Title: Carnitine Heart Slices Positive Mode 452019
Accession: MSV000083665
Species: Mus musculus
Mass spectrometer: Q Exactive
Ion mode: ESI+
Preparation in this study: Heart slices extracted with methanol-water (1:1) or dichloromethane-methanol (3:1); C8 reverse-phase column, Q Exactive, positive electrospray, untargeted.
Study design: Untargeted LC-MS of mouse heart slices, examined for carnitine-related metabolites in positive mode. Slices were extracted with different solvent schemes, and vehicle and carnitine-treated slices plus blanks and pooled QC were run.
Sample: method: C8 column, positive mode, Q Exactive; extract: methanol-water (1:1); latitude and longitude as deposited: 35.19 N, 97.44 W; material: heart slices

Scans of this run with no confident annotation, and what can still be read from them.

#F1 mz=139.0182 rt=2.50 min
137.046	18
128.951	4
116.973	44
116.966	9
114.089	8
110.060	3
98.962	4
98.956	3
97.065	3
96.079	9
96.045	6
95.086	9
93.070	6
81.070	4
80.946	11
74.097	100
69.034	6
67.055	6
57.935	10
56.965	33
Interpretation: Formula: undetermined. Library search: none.

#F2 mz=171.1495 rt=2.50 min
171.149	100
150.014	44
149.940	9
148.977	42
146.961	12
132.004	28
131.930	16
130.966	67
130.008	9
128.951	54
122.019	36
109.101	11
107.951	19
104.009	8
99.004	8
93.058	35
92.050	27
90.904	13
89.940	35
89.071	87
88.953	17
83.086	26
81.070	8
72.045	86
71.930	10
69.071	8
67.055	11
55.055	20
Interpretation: Tentatively 3-Cyclohexyl-1,1-dimethylurea, CN(C)C(=O)NC1CCCCC1 or a related isomer (C9H18N2O, [M+H]+).

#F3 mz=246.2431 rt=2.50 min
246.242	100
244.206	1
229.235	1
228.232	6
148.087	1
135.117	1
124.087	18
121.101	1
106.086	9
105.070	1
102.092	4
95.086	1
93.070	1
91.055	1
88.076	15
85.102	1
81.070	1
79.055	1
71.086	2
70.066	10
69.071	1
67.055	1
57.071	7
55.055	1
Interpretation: Ion formula C14H32NO2+; adduct and structure open.
Peaks: 55.055 = C4H7+; 57.071 = C4H9+; 67.055 = C5H7+; 69.071 = C5H9+; 71.086 = C5H11+; 79.055 = C6H7+; 81.070 = C6H9+; 85.102 = C6H13+; 93.070 = C7H9+; 95.086 = C7H11+; 135.117 = C10H15+; 228.232 = C14H30NO+ (H2O lost); 246.242 = C14H32NO2+ precursor

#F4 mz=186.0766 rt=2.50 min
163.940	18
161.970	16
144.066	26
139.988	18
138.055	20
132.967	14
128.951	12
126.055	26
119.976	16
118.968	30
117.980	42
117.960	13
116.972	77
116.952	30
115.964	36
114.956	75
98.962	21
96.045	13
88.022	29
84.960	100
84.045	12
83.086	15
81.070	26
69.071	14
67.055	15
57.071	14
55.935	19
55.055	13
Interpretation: Tentative composition C8H12NO4+. Another ion of the same compound would help confirm this. Some main peaks are unassigned, so the spectrum may be mixed.

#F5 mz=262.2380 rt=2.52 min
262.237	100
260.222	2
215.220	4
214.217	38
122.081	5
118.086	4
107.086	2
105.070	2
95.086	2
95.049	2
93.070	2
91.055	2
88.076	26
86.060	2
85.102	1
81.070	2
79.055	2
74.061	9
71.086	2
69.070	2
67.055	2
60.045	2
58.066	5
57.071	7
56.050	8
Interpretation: Tentatively N,N-bis(2-hydroxyethyl)decan-1-amine oxide, CCCCCCCCCC[N+]([O-])(CCO)CCO or a related isomer (C14H31NO3, [M+H]+).
Ranked candidates for C14H31NO3 [M+H]+: N,N-bis(2-hydroxyethyl)decan-1-amine oxide, CCCCCCCCCC[N+]([O-])(CCO)CCO, p=61%; other, p=39%
Peaks: 56.050 = C3H6N+; 57.071 = C4H9+; 58.066 = C3H8N+; 60.045 = C2H6NO+; 67.055 = C5H7+; 69.070 = C5H9+; 71.086 = C5H11+; 74.061 = C3H8NO+; 79.055 = C6H7+; 81.070 = C6H9+; 86.060 = C4H8NO+; 88.076 = C4H10NO+; 91.055 = C7H7+; 93.070 = C7H9+; 95.049 = C6H7O+; 95.086 = C7H11+; 105.070 = C8H9+; 107.086 = C8H11+; 118.086 = C5H12NO2+; 122.081 = C4H12NO3+; 214.217 = C13H28NO+ (CH4O2 lost); 262.237 = C14H32NO3+ precursor

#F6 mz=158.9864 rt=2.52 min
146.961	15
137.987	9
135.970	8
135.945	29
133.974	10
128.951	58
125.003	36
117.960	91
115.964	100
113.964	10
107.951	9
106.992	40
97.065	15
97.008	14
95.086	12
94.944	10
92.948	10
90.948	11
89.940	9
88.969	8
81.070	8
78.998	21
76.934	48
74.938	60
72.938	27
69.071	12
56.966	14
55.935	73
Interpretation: Reads as inorganic or metal-containing ion.

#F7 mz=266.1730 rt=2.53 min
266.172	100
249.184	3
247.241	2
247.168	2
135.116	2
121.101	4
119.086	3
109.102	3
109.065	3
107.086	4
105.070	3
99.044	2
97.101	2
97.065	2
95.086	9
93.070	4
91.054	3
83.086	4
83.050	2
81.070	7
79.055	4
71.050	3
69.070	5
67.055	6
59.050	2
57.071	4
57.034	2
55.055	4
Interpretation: Tentative composition C13H25NNaO3+. Another ion of the same compound would help confirm this.
Peaks: 55.055 = C4H7+; 57.034 = C3H5O+; 57.071 = C4H9+; 59.050 = C3H7O+; 67.055 = C5H7+; 69.070 = C5H9+; 71.050 = C4H7O+; 79.055 = C6H7+; 81.070 = C6H9+; 83.050 = C5H7O+; 83.086 = C6H11+; 91.054 = C7H7+; 93.070 = C7H9+; 95.086 = C7H11+; 97.065 = C6H9O+; 97.101 = C7H13+; 99.044 = C5H7O2+; 105.070 = C8H9+; 107.086 = C8H11+; 109.065 = C7H9O+; 109.102 = C8H13+; 119.086 = C9H11+; 121.101 = C9H13+; 135.116 = C10H15+; 266.172 = C13H25NNaO3+ precursor

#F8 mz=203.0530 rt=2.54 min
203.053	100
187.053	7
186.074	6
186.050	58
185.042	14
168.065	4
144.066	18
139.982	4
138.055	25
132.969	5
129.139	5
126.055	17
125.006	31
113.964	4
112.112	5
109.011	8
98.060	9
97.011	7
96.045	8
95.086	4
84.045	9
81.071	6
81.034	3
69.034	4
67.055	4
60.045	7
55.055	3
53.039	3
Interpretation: [M+H]+ of C12H10OS, probably Diphenylsulfoxide, [O-][S+](c1ccccc1)c1ccccc1.
Ranked candidates for C12H10OS [M+H]+: Diphenylsulfoxide, [O-][S+](c1ccccc1)c1ccccc1, p=89%; other, p=11%
Peaks: 53.039 = C4H5+; 55.055 = C4H7+; 67.055 = C5H7+; 69.034 = C4H5O+; 81.034 = C5H5O+; 97.011 = C5H5S+; 109.011 = C6H5S+ (C6H6O lost); 125.006 = C6H5OS+ (C6H6 lost); 185.042 = C12H9S+ (H2O lost); 186.050 = C12H10S+•; 203.053 = C12H11OS+ precursor

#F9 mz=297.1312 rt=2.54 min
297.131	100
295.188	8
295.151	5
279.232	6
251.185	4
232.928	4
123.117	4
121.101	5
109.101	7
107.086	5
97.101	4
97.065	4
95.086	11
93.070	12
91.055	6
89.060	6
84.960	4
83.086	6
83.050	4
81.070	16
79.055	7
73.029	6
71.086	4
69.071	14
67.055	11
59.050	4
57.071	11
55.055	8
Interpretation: Tentative composition C13H22NaO6+. Another ion of the same compound would help confirm this.
Peaks: 55.055 = C4H7+; 57.071 = C4H9+; 59.050 = C3H7O+; 67.055 = C5H7+; 69.071 = C5H9+; 71.086 = C5H11+; 73.029 = C3H5O2+; 79.055 = C6H7+; 81.070 = C6H9+; 83.050 = C5H7O+; 83.086 = C6H11+; 89.060 = C4H9O2+; 91.055 = C7H7+; 93.070 = C7H9+; 95.086 = C7H11+; 97.065 = C6H9O+; 97.101 = C7H13+; 107.086 = C8H11+; 109.101 = C8H13+; 121.101 = C9H13+; 123.117 = C9H15+; 297.131 = C13H22NaO6+ precursor

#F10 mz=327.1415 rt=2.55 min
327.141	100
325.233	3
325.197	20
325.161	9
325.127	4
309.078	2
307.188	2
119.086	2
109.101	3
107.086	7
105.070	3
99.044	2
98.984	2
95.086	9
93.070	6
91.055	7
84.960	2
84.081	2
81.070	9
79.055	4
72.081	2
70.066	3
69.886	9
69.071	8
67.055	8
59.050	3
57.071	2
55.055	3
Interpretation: Small ions: 119.086 C9H11+, 109.101 C8H13+, 107.086 C8H11+, 105.070 C8H9+, 95.086 C7H11+, 93.070 C7H9+, 91.055 C7H7+, 84.081 C5H10N+, 81.070 C6H9+, 79.055 C6H7+, 72.081 C4H10N+, 70.066 C4H8N+, 69.071 C5H9+, 67.055 C5H7+, 59.050 C3H7O+, 55.055 C4H7+. Possible markers: 91.055 (benzyl or tropylium), 70.066 (proline immonium). Formula: undetermined. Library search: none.

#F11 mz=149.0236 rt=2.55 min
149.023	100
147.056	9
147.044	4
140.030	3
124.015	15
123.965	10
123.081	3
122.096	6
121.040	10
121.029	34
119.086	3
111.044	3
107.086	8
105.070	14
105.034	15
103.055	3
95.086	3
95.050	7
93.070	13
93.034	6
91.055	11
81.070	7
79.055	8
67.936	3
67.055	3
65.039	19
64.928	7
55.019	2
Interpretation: Ion formula C8H5O3+; adduct and structure open.

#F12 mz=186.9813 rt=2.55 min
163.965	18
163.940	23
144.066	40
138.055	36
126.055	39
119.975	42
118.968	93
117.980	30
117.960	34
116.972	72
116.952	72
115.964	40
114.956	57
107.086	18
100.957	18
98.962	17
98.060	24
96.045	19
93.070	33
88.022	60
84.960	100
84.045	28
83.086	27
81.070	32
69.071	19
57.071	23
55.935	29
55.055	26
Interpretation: Reads as inorganic or metal-containing ion.

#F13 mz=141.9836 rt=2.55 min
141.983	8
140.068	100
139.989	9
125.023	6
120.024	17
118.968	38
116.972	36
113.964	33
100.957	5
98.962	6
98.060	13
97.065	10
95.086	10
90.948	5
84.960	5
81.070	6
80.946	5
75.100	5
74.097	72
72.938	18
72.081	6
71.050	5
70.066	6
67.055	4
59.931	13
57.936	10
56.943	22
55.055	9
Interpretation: Reads as inorganic or metal-containing ion. This scan alone may not settle the call.

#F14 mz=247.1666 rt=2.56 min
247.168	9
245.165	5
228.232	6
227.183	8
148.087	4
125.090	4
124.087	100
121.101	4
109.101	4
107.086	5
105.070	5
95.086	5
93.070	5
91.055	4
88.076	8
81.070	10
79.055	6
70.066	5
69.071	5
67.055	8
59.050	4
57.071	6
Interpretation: Tentative composition C12H19N6+.
Peaks: 57.071 = C4H9+; 67.055 = C5H7+; 69.071 = C5H9+; 70.066 = C4H8N+; 79.055 = C6H7+; 81.070 = C6H9+; 91.055 = C7H7+; 93.070 = C7H9+; 95.086 = C7H11+; 105.070 = C8H9+; 107.086 = C8H11+; 124.087 = C6H10N3+; 247.168 = C12H19N6+ precursor

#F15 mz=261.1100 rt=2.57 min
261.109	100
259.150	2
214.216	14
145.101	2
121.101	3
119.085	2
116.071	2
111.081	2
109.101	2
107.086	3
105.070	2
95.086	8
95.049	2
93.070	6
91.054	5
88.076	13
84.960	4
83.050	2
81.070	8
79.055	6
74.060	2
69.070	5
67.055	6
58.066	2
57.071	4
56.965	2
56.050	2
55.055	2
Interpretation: Small ions: 145.101 C11H13+, 119.085 C9H11+, 116.071 C5H10NO2+, 111.081 C7H11O+, 109.101 C8H13+, 107.086 C8H11+, 105.070 C8H9+, 95.086 C7H11+, 95.049 C6H7O+, 93.070 C7H9+, 91.054 C7H7+, 88.076 C4H10NO+, 83.050 C5H7O+, 81.070 C6H9+, 79.055 C6H7+, 74.060 C3H8NO+, 69.070 C5H9+, 67.055 C5H7+, 58.066 C3H8N+, 57.071 C4H9+, 56.050 C3H6N+, 55.055 C4H7+. Possible markers: 91.054 (benzyl or tropylium). Formula: undetermined. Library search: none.
